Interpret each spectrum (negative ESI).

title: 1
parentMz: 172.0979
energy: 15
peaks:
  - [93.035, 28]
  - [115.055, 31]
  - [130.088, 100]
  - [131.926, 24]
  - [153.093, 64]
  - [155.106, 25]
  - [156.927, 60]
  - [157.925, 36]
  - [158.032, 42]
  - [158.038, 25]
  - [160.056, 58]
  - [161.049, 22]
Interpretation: Ion formula C8H14NO3-; adduct and structure open. Some main peaks are unassigned, so the spectrum may be mixed. Retention time: 164 s.

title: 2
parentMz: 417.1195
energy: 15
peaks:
  - [68.997, 5, "C3HO2-"]
  - [71.014, 9, "C3H3O2-"]
  - [85.030, 40, "C4H5O2-"]
  - [87.008, 8, "C3H3O3-"]
  - [91.055, 6, "C7H7-"]
  - [93.033, 14, "C6H5O-"]
  - [95.013, 22, "C5H3O2-"]
  - [96.959, 6]
  - [99.008, 10, "C4H3O3-"]
  - [103.005, 5, "C3H3O4-"]
  - [113.025, 60, "C5H5O3-"]
  - [117.020, 6, "C4H5O4-"]
  - [119.050, 70, "C8H7O-"]
  - [121.030, 82, "C7H5O2-"]
  - [129.020, 6, "C5H5O4-"]
  - [135.045, 49, "C8H7O2-"]
  - [175.024, 5, "C6H7O6-"]
  - [185.063, 5]
  - [241.087, 100, "C15H13O3-"]
  - [242.091, 21]
  - [399.108, 5, "C21H19O8- loss of H2O"]
  - [417.119, 42, "precursor"]
Interpretation: Tentatively Equol 7-O-glucuronide, O=C(O)C1OC(Oc2ccc3c(c2)OCC(c2ccc(O)cc2)C3)C(O)C(O)C1O or a related isomer (C21H22O9, [M-H]-). Retention time: 197 s.

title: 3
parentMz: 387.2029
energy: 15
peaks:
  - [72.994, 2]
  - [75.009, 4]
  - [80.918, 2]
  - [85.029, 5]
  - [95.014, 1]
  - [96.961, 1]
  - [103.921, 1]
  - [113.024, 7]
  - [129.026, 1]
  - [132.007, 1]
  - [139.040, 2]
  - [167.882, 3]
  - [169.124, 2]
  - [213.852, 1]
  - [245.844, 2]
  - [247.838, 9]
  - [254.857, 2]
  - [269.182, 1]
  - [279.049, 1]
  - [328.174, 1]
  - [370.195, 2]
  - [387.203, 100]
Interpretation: Ion formula C19H31O8-; adduct and structure open. This scan alone may not settle the call. Retention time: 213 s.

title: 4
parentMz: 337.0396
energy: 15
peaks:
  - [96.960, 2]
  - [109.030, 6, "C6H5O2-"]
  - [119.050, 3]
  - [137.025, 100, "C7H5O3-"]
  - [138.028, 7]
  - [239.073, 2]
  - [257.083, 30, "C15H13O4- loss of SO3"]
  - [258.085, 6]
  - [337.040, 19, "precursor"]
Interpretation: Likely formula C15H14O7S ([M-H]-, ion C15H13O7S-). Retention time: 241 s.

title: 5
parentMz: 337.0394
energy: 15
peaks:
  - [109.029, 5, "C6H5O2-"]
  - [119.051, 4, "C8H7O-"]
  - [137.025, 100, "C7H5O3-"]
  - [138.028, 8]
  - [257.083, 31, "C15H13O4- loss of SO3"]
  - [258.085, 5]
  - [337.039, 21, "precursor"]
Interpretation: Likely formula C15H14O7S ([M-H]-, ion C15H13O7S-). Retention time: 249 s.

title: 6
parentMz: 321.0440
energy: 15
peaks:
  - [91.055, 12, "C7H7-"]
  - [93.035, 11, "C6H5O-"]
  - [119.050, 95, "C8H7O-"]
  - [120.054, 9]
  - [121.029, 100, "C7H5O2-"]
  - [122.033, 8]
  - [134.036, 2]
  - [135.045, 58, "C8H7O2-"]
  - [136.048, 5]
  - [147.045, 11, "C9H7O2-"]
  - [241.087, 88, "C15H13O3- loss of SO3"]
  - [242.091, 16]
  - [254.856, 3]
  - [321.044, 80, "precursor"]
Interpretation: Tentatively O=S(=O)(O)Oc1ccc(C2COc3cc(O)ccc3C2)cc1 or a related isomer (C15H14O6S, [M-H]-). Retention time: 283 s.
Structure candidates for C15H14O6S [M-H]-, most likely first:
  O=S(=O)(O)Oc1ccc(C2COc3cc(O)ccc3C2)cc1, p=0.13
  O=S(=O)(O)Oc1ccc2c(c1)OC(c1ccc(O)cc1)CC2 (in silico), p=0.05
  O=S(=O)(O)Oc1ccc(C2CCc3ccc(O)cc3O2)cc1 (in silico), p=0.04
  other, p=0.78

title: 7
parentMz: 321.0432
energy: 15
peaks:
  - [91.055, 7, "C7H7-"]
  - [93.034, 12, "C6H5O-"]
  - [119.050, 87, "C8H7O-"]
  - [120.053, 9]
  - [121.029, 100, "C7H5O2-"]
  - [122.032, 7]
  - [135.045, 47, "C8H7O2-"]
  - [136.049, 4]
  - [147.045, 8, "C9H7O2-"]
  - [241.087, 81, "C15H13O3- loss of SO3"]
  - [242.090, 14]
  - [321.043, 77, "precursor"]
Interpretation: Tentatively O=S(=O)(O)Oc1ccc(C2COc3cc(O)ccc3C2)cc1 or a related isomer (C15H14O6S, [M-H]-). Retention time: 291 s.
Structure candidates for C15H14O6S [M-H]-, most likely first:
  O=S(=O)(O)Oc1ccc(C2COc3cc(O)ccc3C2)cc1, p=0.13
  O=S(=O)(O)Oc1ccc2c(c1)OC(c1ccc(O)cc1)CC2 (in silico), p=0.05
  O=S(=O)(O)Oc1ccc(C2CCc3ccc(O)cc3O2)cc1 (in silico), p=0.04
  other, p=0.78

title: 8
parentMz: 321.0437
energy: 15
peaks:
  - [79.957, 2]
  - [91.055, 5, "C7H7-"]
  - [93.035, 8, "C6H5O-"]
  - [119.050, 65, "C8H7O-"]
  - [120.053, 5]
  - [121.030, 100, "C7H5O2-"]
  - [122.033, 7]
  - [135.045, 35, "C8H7O2-"]
  - [136.049, 3]
  - [147.045, 7, "C9H7O2-"]
  - [241.087, 57, "C15H13O3- loss of SO3"]
  - [242.090, 9]
  - [321.044, 75, "precursor"]
Interpretation: Tentatively O=S(=O)(O)Oc1ccc(C2COc3cc(O)ccc3C2)cc1 or a related isomer (C15H14O6S, [M-H]-). Retention time: 306 s.
Structure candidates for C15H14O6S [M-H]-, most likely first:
  O=S(=O)(O)Oc1ccc(C2COc3cc(O)ccc3C2)cc1, p=0.29
  O=S(=O)(O)Oc1ccc(C2CCc3ccc(O)cc3O2)cc1 (in silico), p=0.03
  other, p=0.68

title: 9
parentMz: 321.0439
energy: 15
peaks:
  - [91.055, 6, "C7H7-"]
  - [93.034, 9, "C6H5O-"]
  - [119.050, 57, "C8H7O-"]
  - [120.054, 6]
  - [121.030, 100, "C7H5O2-"]
  - [122.033, 8]
  - [135.045, 30, "C8H7O2-"]
  - [136.048, 2]
  - [147.045, 6, "C9H7O2-"]
  - [200.987, 2]
  - [241.087, 48, "C15H13O3- loss of SO3"]
  - [242.091, 8]
  - [321.044, 76, "precursor"]
Interpretation: Tentatively O=S(=O)(O)Oc1ccc(C2COc3cc(O)ccc3C2)cc1 or a related isomer (C15H14O6S, [M-H]-). Retention time: 315 s.
Structure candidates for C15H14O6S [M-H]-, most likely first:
  O=S(=O)(O)Oc1ccc(C2COc3cc(O)ccc3C2)cc1, p=0.29
  O=S(=O)(O)Oc1ccc(C2CCc3ccc(O)cc3O2)cc1 (in silico), p=0.03
  other, p=0.68

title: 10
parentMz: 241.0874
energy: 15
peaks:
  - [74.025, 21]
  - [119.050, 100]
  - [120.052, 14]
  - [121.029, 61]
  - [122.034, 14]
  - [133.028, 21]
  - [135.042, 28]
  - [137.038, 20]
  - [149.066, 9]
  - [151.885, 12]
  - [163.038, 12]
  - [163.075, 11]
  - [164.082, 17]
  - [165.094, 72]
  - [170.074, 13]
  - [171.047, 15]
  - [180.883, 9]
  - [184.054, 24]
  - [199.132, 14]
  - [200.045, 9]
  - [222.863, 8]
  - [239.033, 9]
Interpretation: Tentatively Equol, Oc1ccc(C2COc3cc(O)ccc3C2)cc1 or a related isomer (C15H14O3, [M-H]-). Some main peaks are unassigned, so the spectrum may be mixed. Retention time: 317 s.

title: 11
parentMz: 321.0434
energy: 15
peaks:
  - [91.055, 5, "C7H7-"]
  - [93.034, 8, "C6H5O-"]
  - [96.960, 4, "HO4S-"]
  - [119.050, 52, "C8H7O-"]
  - [120.053, 5]
  - [121.029, 100, "C7H5O2-"]
  - [122.033, 8]
  - [135.045, 33, "C8H7O2-"]
  - [136.048, 4]
  - [147.045, 6, "C9H7O2-"]
  - [241.087, 52, "C15H13O3- loss of SO3"]
  - [242.090, 7]
  - [321.043, 76, "precursor"]
Interpretation: Tentatively O=S(=O)(O)Oc1ccc(C2COc3cc(O)ccc3C2)cc1 or a related isomer (C15H14O6S, [M-H]-). Retention time: 323 s.
Structure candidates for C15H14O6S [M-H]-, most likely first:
  O=S(=O)(O)Oc1ccc(C2COc3cc(O)ccc3C2)cc1, p=0.29
  O=S(=O)(O)Oc1ccc(C2CCc3ccc(O)cc3O2)cc1 (in silico), p=0.03
  other, p=0.68

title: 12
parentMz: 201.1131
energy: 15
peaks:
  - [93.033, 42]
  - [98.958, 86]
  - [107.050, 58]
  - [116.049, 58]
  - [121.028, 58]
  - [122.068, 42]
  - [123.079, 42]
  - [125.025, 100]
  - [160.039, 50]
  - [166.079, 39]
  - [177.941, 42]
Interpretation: Ion formula probably C10H17O4-. Some main peaks are unassigned, so the spectrum may be mixed. Retention time: 329 s.

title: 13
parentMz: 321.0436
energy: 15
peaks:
  - [79.957, 4]
  - [91.054, 5, "C7H7-"]
  - [93.034, 9, "C6H5O-"]
  - [119.050, 57, "C8H7O-"]
  - [120.053, 4]
  - [121.029, 100, "C7H5O2-"]
  - [122.033, 8]
  - [135.045, 27, "C8H7O2-"]
  - [136.049, 3]
  - [147.046, 8, "C9H7O2-"]
  - [241.087, 50, "C15H13O3- loss of SO3"]
  - [242.090, 8]
  - [254.855, 5]
  - [321.043, 73, "precursor"]
Interpretation: Tentatively O=S(=O)(O)Oc1ccc(C2COc3cc(O)ccc3C2)cc1 or a related isomer (C15H14O6S, [M-H]-). Retention time: 331 s.
Structure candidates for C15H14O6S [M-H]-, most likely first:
  O=S(=O)(O)Oc1ccc(C2COc3cc(O)ccc3C2)cc1, p=0.29
  O=S(=O)(O)Oc1ccc(C2CCc3ccc(O)cc3O2)cc1 (in silico), p=0.03
  other, p=0.68

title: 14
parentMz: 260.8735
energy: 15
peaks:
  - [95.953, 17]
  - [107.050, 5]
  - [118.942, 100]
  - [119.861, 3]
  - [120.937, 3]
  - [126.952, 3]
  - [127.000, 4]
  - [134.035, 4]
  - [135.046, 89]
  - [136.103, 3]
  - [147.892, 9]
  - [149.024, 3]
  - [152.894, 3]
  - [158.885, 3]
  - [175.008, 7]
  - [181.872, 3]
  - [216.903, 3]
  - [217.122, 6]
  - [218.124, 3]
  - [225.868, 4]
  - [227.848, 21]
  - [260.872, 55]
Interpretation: Reads as inorganic or metal-containing ion. Retention time: 332 s.

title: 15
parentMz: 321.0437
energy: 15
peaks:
  - [79.957, 2]
  - [91.055, 6, "C7H7-"]
  - [93.035, 4, "C6H5O-"]
  - [96.960, 17, "HO4S-"]
  - [98.955, 2]
  - [110.037, 2]
  - [118.942, 3]
  - [119.050, 56, "C8H7O-"]
  - [120.053, 5]
  - [121.029, 100, "C7H5O2-"]
  - [122.033, 6]
  - [135.045, 33, "C8H7O2-"]
  - [136.049, 5]
  - [147.045, 5, "C9H7O2-"]
  - [186.929, 3]
  - [200.984, 3]
  - [241.087, 39, "C15H13O3- loss of SO3"]
  - [242.092, 8]
  - [254.857, 8]
  - [321.043, 60, "precursor"]
Interpretation: Tentatively O=S(=O)(O)Oc1ccc(C2COc3cc(O)ccc3C2)cc1 or a related isomer (C15H14O6S, [M-H]-). Retention time: 340 s.
Structure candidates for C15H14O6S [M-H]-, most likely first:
  O=S(=O)(O)Oc1ccc(C2COc3cc(O)ccc3C2)cc1, p=0.13
  O=S(=O)(O)Oc1ccc2c(c1)OC(c1ccc(O)cc1)CC2 (in silico), p=0.05
  O=S(=O)(O)Oc1ccc(C2CCc3ccc(O)cc3O2)cc1 (in silico), p=0.04
  other, p=0.78

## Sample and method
MS platform: Waters SYNAPT G2-S
